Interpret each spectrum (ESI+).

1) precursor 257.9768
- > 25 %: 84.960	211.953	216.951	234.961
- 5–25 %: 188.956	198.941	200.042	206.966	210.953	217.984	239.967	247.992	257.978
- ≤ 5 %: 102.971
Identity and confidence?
Likely inorganic or metal-containing ion. Elutes at 14 s.

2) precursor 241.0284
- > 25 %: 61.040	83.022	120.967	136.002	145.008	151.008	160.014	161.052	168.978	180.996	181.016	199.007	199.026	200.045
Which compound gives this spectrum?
No confident match or formula. Elutes at 17 s.

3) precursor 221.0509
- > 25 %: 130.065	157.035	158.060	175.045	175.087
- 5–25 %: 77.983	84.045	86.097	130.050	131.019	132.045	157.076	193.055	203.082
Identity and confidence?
Neutral losses: CO to 193.055, CH2O2 to 175.045, CH2O2 + H2O to 157.035. By mass alone: 130.065 C9H8N+. Elutes at 20 s.

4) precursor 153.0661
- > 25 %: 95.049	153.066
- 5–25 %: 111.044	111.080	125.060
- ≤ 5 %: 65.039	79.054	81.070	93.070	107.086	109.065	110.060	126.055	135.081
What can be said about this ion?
[M+H]+ of C7H8N2O2; best candidate, uncertain: N1-Methyl-2-pyridone-5-carboxamide, Cn1cc(C(N)=O)ccc1=O. Elutes at 25 s.
Ranked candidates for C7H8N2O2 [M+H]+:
N1-Methyl-2-pyridone-5-carboxamide, Cn1cc(C(N)=O)ccc1=O: 0.68
not listed: 0.32
Peak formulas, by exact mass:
153.066 C7H9N2O2+ precursor
126.055 C6H8NO2+ loss of HCN
111.044 C6H7O2+ loss of CH2N2
110.060 C6H8NO+ loss of HNCO
95.049 C6H7O+ loss of CH2N2O
81.070 C6H9+ loss of CN2O2
79.054 C6H7+ loss of CH2N2O2
65.039 C5H5+ loss of C2H4N2O2

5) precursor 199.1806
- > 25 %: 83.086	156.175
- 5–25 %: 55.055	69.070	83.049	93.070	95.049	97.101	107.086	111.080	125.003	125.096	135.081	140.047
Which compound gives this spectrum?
Best ion formula, uncertain: C11H23N2O+. Elutes at 250 s.
Peak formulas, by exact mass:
156.175 C10H22N+ loss of HNCO
125.096 C8H13O+ loss of C3H10N2
111.080 C7H11O+ loss of C4H12N2
107.086 C8H11+ loss of C3H12N2O
97.101 C7H13+
95.049 C6H7O+
93.070 C7H9+
83.086 C6H11+
83.049 C5H7O+
69.070 C5H9+
55.055 C4H7+

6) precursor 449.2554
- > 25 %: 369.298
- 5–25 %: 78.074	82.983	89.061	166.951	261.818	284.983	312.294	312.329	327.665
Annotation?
[M+Na]+ of C20H42O7S; a weak lead is 2-[2-(2-tetradecoxyethoxy)ethoxy]ethyl hydrogen sulfate, CCCCCCCCCCCCCCOCCOCCOCCOS(=O)(=O)O or something close to it. Likely class: Organic sulfuric acids and derivatives. Another ion of the same compound would help confirm this. Elutes at 353 s.
Peak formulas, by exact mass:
369.298 C20H42NaO4+ loss of SO3
89.061 C4H9O2+

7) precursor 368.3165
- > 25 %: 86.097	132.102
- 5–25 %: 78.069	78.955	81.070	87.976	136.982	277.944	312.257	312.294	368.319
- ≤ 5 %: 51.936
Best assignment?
Ranked ion formulas (unconfirmed): C22H42NO3+, score 0.60. Top candidate: [M+H]+ of C22H41NO3. Under C22H42NO3+: main product ions: 132.102 C6H14NO2+, 86.097 C5H12N+, 81.070 C6H9+. Elutes at 384 s.

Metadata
Source: Homo sapiens
MS platform: Q Exactive
Study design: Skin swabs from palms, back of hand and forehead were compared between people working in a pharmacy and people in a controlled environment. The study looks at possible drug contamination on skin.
Sample: material: skin swab
Dataset: Pharm vs Control Skin study
Tags: Skin, Metabolomics, Drugs
